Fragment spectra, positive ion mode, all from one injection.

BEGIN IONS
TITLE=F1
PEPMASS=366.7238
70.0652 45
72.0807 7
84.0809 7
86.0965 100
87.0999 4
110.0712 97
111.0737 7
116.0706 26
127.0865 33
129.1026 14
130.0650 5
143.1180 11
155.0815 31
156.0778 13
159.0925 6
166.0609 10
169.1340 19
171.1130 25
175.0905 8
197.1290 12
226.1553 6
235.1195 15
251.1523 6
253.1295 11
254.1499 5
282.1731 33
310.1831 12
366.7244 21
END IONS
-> Small ions: 155.0815 C7H11N2O2+, 143.1180 C7H15N2O+, 129.1026 C6H13N2O+, 127.0865 C6H11N2O+, 116.0706 C5H10NO2+, 110.0712 C5H8N3+, 86.0965 C5H12N+, 84.0809 C5H10N+, 72.0807 C4H10N+, 70.0652 C4H8N+. Commonly read as 110.0712 (histidine immonium), 86.0965 (leucine or isoleucine immonium), 70.0652 (proline immonium), though other structures fit. Formula: undetermined. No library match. It comes off at 231 s.

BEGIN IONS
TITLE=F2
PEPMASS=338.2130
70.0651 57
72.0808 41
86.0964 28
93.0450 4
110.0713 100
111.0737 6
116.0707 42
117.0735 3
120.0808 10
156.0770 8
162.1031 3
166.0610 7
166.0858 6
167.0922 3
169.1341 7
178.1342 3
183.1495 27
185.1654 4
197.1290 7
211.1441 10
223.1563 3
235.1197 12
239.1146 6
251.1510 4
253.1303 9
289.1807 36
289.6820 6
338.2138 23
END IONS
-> Small ions: 116.0707 C5H10NO2+, 110.0713 C5H8N3+, 86.0964 C5H12N+, 72.0808 C4H10N+, 70.0651 C4H8N+. Commonly read as 110.0713 (histidine immonium), 86.0964 (leucine or isoleucine immonium), 70.0651 (proline immonium), though other structures fit. Formula: undetermined. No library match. It comes off at 232 s.

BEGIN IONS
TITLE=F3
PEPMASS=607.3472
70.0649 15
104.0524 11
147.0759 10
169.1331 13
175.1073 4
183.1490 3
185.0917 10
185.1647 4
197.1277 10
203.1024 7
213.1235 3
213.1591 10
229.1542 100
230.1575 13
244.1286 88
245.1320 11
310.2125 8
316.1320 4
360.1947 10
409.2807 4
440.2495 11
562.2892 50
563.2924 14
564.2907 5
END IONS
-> Precursor loses C2H7N to 562.2892. Small ions: 147.0759 C5H11N2O3+, 70.0649 C4H8N+. Commonly read as 70.0649 (proline immonium), though other structures fit. Formula candidates: C26H51N6O8S+ 0.10. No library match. It comes off at 237 s.

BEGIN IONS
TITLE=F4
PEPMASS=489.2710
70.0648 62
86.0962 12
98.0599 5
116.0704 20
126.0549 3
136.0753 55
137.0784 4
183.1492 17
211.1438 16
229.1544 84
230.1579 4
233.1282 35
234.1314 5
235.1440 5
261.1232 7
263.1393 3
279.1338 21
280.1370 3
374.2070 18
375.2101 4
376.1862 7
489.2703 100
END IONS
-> [M+H]+ of C25H36N4O6; a weak lead is CC(C)CC(N)C(=O)N1CCCC1C(=O)NC(Cc1ccc(O)cc1)C(=O)N1CCCC1C(=O)O or something close to it. Class: Polypeptides. It comes off at 238 s.
Possible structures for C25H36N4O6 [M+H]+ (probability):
- CC(C)CC(N)C(=O)N1CCCC1C(=O)NC(Cc1ccc(O)cc1)C(=O)N1CCCC1C(=O)O (0.11)
- other (0.89)
Fragment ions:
- 70.0648 C4H8N+
- 86.0962 C5H12N+
- 98.0599 C5H8NO+
- 116.0704 C5H10NO2+
- 136.0753 C8H10NO+
- 211.1438 C11H19N2O2+
- 229.1544 C11H21N2O3+
- 233.1282 C13H17N2O2+
- 235.1440 C13H19N2O2+
- 261.1232 C14H17N2O3+
- 279.1338 C14H19N2O4+
- 374.2070 C20H28N3O4+
- 376.1862 C19H26N3O5+
- 489.2703 C25H37N4O6+ precursor

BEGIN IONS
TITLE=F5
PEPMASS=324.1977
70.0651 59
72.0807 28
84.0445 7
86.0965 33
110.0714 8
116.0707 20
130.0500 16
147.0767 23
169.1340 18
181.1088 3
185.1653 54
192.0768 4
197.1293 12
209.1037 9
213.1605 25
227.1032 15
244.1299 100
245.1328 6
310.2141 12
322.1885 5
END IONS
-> Small ions: 116.0707 C5H10NO2+, 110.0714 C5H8N3+, 86.0965 C5H12N+, 84.0445 C4H6NO+, 72.0807 C4H10N+, 70.0651 C4H8N+. Commonly read as 86.0965 (leucine or isoleucine immonium), 70.0651 (proline immonium), though other structures fit. Formula: undetermined. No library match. It comes off at 242 s.

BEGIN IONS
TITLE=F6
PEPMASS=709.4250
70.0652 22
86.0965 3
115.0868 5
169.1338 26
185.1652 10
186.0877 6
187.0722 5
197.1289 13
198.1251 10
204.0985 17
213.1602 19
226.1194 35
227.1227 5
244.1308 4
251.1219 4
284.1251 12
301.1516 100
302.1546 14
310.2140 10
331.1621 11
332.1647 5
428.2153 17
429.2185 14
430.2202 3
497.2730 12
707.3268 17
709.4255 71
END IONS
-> C33H57N8O9+; most likely C33H56N8O9 as [M+H]+. No structure assigned. Class: Polypeptides. It comes off at 245 s.
Fragment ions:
- 70.0652 C4H8N+
- 115.0868 C5H11N2O+
- 169.1338 C9H17N2O+
- 185.1652 C10H21N2O+
- 186.0877 C7H12N3O3+
- 197.1289 C10H17N2O2+
- 213.1602 C11H21N2O2+
- 226.1194 C10H16N3O3+
- 429.2185 C16H29N8O6+
- 709.4255 C33H57N8O9+ precursor

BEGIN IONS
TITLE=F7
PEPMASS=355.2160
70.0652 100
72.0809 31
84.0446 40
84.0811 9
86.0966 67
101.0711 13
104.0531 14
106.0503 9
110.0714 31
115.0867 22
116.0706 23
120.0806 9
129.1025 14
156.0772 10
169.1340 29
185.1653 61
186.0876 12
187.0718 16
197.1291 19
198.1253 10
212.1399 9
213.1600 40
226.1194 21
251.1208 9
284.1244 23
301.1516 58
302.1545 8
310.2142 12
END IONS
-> Small ions: 169.1340 C9H17N2O+, 129.1025 C6H13N2O+, 116.0706 C5H10NO2+, 115.0867 C5H11N2O+, 110.0714 C5H8N3+, 106.0503 C3H8NO3+, 101.0711 C4H9N2O+, 86.0966 C5H12N+, 84.0811 C5H10N+, 84.0446 C4H6NO+, 72.0809 C4H10N+, 70.0652 C4H8N+. Commonly read as 110.0714 (histidine immonium), 86.0966 (leucine or isoleucine immonium), 84.0446 (glutamate or glutamine fragment), though other structures fit. Formula: undetermined. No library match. It comes off at 245 s.

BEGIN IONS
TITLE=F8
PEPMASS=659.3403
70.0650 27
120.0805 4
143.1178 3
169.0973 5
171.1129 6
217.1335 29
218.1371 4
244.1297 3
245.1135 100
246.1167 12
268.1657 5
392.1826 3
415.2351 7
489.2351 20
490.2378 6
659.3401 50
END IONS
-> Likely CC(NC(=O)C(N)C(C)C)C(=O)N1CCCC1C(=O)NC(Cc1ccccc1)C(=O)N1CCCC1C(=O)NC(CCC(=O)O)C(=O)O or a close isomer (C32H46N6O9, [M+H]+). Class: Carboxylic acids and derivatives. It comes off at 246 s.
Possible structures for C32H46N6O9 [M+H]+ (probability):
- CC(NC(=O)C(N)C(C)C)C(=O)N1CCCC1C(=O)NC(Cc1ccccc1)C(=O)N1CCCC1C(=O)NC(CCC(=O)O)C(=O)O (0.78)
- other (0.22)
Fragment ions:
- 70.0650 C4H8N+
- 169.0973 C8H13N2O2+
- 171.1129 C8H15N2O2+
- 217.1335 C13H17N2O+
- 268.1657 C13H22N3O3+
- 489.2351 C24H33N4O7+
- 659.3401 C32H47N6O9+ precursor

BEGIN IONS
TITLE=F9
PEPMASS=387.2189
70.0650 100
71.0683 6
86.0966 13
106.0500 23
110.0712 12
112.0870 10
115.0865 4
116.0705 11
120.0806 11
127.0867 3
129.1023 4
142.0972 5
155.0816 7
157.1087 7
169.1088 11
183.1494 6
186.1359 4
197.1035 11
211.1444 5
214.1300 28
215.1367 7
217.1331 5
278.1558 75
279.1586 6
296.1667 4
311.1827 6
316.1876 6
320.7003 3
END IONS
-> Small ions: 155.0816 C7H11N2O2+, 116.0705 C5H10NO2+, 112.0870 C5H10N3+, 110.0712 C5H8N3+, 106.0500 C3H8NO3+, 86.0966 C5H12N+, 70.0650 C4H8N+. Commonly read as 70.0650 (proline immonium), though other structures fit. Formula: undetermined. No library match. It comes off at 246 s.

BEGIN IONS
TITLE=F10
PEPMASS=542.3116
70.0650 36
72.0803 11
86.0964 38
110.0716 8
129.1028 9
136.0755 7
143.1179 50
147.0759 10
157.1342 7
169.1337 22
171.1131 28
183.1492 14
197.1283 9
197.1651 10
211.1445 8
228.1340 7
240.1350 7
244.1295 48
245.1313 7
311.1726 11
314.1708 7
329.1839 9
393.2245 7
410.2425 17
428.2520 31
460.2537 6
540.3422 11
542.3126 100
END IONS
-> Small ions: 171.1131 C8H15N2O2+, 169.1337 C9H17N2O+, 147.0759 C5H11N2O3+, 143.1179 C7H15N2O+, 136.0755 C8H10NO+, 129.1028 C6H13N2O+, 86.0964 C5H12N+, 72.0803 C4H10N+, 70.0650 C4H8N+. Commonly read as 86.0964 (leucine or isoleucine immonium), 70.0650 (proline immonium), though other structures fit. Formula: undetermined. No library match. It comes off at 246 s.

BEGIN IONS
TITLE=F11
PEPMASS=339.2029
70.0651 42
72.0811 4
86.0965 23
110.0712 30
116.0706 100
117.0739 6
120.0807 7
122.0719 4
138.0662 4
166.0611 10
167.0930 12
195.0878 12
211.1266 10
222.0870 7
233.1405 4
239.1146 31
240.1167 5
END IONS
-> Small ions: 116.0706 C5H10NO2+, 110.0712 C5H8N3+, 86.0965 C5H12N+, 70.0651 C4H8N+. Commonly read as 110.0712 (histidine immonium), 86.0965 (leucine or isoleucine immonium), 70.0651 (proline immonium), though other structures fit. Formula candidates: C16H27N4O4+ 0.49. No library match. It comes off at 247 s.

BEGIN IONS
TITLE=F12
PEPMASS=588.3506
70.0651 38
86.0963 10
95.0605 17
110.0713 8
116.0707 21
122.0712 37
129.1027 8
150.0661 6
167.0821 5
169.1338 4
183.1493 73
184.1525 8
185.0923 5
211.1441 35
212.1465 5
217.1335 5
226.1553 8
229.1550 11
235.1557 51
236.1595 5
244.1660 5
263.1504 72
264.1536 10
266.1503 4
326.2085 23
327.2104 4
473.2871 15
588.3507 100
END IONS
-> C29H46N7O6+; most likely C29H45N7O6 as [M+H]+. No structure assigned. It comes off at 247 s.
Fragment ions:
- 70.0651 C4H8N+
- 86.0963 C5H12N+
- 95.0605 C5H7N2+
- 110.0713 C5H8N3+
- 116.0707 C5H10NO2+
- 122.0712 C6H8N3+
- 129.1027 C6H13N2O+
- 150.0661 C7H8N3O+
- 167.0821 C8H11N2O2+
- 169.1338 C9H17N2O+
- 185.0923 C8H13N2O3+
- 211.1441 C11H19N2O2+
- 217.1335 C13H17N2O+
- 226.1553 C11H20N3O2+
- 229.1550 C11H21N2O3+
- 235.1557 C12H19N4O+
- 244.1660 C11H22N3O3+
- 263.1504 C13H19N4O2+
- 266.1503 C13H20N3O3+
- 473.2871 C24H37N6O4+
- 588.3507 C29H46N7O6+ precursor

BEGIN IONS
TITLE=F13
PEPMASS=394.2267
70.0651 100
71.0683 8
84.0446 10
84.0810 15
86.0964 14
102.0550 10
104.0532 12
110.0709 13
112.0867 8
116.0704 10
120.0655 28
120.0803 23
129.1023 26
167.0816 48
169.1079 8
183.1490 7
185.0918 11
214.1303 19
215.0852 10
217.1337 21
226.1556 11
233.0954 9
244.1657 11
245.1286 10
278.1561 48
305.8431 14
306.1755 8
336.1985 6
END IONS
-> Small ions: 169.1079 C7H13N4O+, 167.0816 C8H11N2O2+, 129.1023 C6H13N2O+, 116.0704 C5H10NO2+, 112.0867 C5H10N3+, 110.0709 C5H8N3+, 102.0550 C4H8NO2+, 86.0964 C5H12N+, 84.0810 C5H10N+, 84.0446 C4H6NO+, 70.0651 C4H8N+. Commonly read as 84.0810 (lysine or pipecolate immonium), 70.0651 (proline immonium), though other structures fit. Formula: undetermined. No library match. It comes off at 248 s.

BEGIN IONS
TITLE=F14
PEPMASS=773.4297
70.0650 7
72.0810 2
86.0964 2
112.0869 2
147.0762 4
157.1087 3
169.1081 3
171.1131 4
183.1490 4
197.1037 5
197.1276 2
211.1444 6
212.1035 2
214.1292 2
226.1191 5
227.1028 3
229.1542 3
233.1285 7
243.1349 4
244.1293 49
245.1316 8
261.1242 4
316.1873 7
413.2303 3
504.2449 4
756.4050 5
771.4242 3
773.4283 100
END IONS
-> Small ions: 171.1131 C8H15N2O2+, 169.1081 C7H13N4O+, 147.0762 C5H11N2O3+, 70.0650 C4H8N+. Formula: undetermined. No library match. It comes off at 248 s.

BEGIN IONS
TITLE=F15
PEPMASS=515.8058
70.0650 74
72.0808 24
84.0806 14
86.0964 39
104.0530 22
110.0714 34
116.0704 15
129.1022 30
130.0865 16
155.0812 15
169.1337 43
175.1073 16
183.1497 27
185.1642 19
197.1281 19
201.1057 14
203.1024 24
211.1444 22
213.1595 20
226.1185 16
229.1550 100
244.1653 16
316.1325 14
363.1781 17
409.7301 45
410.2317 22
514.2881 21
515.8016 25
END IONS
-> Small ions: 169.1337 C9H17N2O+, 155.0812 C7H11N2O2+, 130.0865 C6H12NO2+, 129.1022 C6H13N2O+, 116.0704 C5H10NO2+, 110.0714 C5H8N3+, 86.0964 C5H12N+, 84.0806 C5H10N+, 72.0808 C4H10N+, 70.0650 C4H8N+. Commonly read as 110.0714 (histidine immonium), 86.0964 (leucine or isoleucine immonium), 70.0650 (proline immonium), though other structures fit. Formula: undetermined. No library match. It comes off at 248 s.

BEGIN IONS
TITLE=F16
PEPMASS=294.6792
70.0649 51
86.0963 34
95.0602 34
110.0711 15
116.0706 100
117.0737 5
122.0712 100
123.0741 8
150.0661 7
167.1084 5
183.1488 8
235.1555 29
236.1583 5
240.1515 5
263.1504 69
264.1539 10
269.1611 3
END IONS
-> Small ions: 86.0963 C5H12N+, 70.0649 C4H8N+. Commonly read as 86.0963 (leucine or isoleucine immonium), 70.0649 (proline immonium), though other structures fit. Formula: undetermined. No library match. It comes off at 251 s.

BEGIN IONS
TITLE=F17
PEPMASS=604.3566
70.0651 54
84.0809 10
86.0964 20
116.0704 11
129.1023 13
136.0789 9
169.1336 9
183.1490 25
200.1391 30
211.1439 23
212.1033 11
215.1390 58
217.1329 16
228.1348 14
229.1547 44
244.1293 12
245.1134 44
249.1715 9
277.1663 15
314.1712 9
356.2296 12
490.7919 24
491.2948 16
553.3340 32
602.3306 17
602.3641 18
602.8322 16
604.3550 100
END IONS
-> Small ions: 169.1336 C9H17N2O+, 129.1023 C6H13N2O+, 116.0704 C5H10NO2+, 86.0964 C5H12N+, 84.0809 C5H10N+, 70.0651 C4H8N+. Commonly read as 86.0964 (leucine or isoleucine immonium), 84.0809 (lysine or pipecolate immonium), 70.0651 (proline immonium), though other structures fit. Formula: undetermined. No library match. It comes off at 253 s.

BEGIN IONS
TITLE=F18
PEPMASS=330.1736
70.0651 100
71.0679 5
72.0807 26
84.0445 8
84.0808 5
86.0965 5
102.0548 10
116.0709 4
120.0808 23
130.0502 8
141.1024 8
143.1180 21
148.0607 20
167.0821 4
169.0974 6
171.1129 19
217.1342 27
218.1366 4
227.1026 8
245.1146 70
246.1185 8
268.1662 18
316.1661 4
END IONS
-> Small ions: 171.1129 C8H15N2O2+, 143.1180 C7H15N2O+, 141.1024 C7H13N2O+, 130.0502 C5H8NO3+, 102.0548 C4H8NO2+, 86.0965 C5H12N+, 84.0445 C4H6NO+, 72.0807 C4H10N+, 70.0651 C4H8N+. Commonly read as 70.0651 (proline immonium), though other structures fit. Formula: undetermined. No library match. It comes off at 253 s.

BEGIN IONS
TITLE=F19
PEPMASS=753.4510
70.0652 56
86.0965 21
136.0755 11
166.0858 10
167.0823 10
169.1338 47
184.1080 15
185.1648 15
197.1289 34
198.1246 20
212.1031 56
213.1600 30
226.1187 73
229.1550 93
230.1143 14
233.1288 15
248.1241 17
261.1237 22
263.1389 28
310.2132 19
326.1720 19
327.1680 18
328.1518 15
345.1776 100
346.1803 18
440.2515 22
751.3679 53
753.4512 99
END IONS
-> Ion formula probably C35H61N8O10+. It comes off at 254 s.
Fragment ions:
- 70.0652 C4H8N+
- 86.0965 C5H12N+
- 136.0755 C8H10NO+
- 166.0858 C9H12NO2+
- 167.0823 C8H11N2O2+
- 169.1338 C9H17N2O+
- 184.1080 C8H14N3O2+
- 185.1648 C10H21N2O+
- 197.1289 C10H17N2O2+
- 212.1031 C9H14N3O3+
- 213.1600 C11H21N2O2+
- 226.1187 C10H16N3O3+
- 229.1550 C11H21N2O3+
- 233.1288 C13H17N2O2+
- 248.1241 C9H18N3O5+
- 261.1237 C14H17N2O3+
- 263.1389 C14H19N2O3+
- 310.2132 C16H28N3O3+
- 327.1680 C15H19N8O+
- 328.1518 C15H18N7O2+
- 753.4512 C35H61N8O10+ precursor

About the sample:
Acquired on: impact
Run type: blank
Title: Burkholderia trimethoprim LB
MassIVE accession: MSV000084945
